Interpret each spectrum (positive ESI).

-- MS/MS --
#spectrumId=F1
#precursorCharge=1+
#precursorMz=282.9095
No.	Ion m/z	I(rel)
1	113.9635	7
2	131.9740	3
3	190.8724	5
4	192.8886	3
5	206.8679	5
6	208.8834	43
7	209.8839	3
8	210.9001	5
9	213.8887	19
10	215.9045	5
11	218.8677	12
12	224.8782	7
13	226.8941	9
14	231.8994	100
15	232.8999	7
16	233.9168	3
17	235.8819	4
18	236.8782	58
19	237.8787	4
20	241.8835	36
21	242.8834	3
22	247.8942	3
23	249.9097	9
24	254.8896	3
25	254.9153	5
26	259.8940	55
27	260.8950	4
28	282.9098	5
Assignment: Likely inorganic or metal-containing ion. tR 715 s.

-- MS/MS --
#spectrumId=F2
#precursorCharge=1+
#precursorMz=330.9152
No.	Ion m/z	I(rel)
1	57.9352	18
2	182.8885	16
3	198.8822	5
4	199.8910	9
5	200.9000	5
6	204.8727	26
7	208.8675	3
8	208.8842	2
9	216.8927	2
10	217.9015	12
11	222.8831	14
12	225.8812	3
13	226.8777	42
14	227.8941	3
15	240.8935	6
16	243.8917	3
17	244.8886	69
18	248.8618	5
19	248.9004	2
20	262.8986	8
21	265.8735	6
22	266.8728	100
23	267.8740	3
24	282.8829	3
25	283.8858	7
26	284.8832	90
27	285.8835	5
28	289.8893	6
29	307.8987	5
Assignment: Likely inorganic or metal-containing ion. tR 715 s.

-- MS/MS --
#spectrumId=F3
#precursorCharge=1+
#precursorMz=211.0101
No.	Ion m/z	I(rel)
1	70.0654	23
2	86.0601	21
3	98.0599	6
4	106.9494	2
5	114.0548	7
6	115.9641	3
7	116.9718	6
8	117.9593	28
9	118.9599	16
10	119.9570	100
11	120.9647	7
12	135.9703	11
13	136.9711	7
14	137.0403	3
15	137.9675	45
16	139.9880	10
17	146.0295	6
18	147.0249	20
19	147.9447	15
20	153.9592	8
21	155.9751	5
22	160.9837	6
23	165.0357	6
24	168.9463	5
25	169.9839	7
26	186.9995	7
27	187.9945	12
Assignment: Likely inorganic or metal-containing ion. tR 715 s.

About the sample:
Sample origin: Homo sapiens
Acquired on: Q Exactive
Method: C18 RP-UHPLC, positive mode, Q Exactive
Material: urine
Project: IIN - Seed Urine Data
Keywords: Urine, Diabetes, Human
Repository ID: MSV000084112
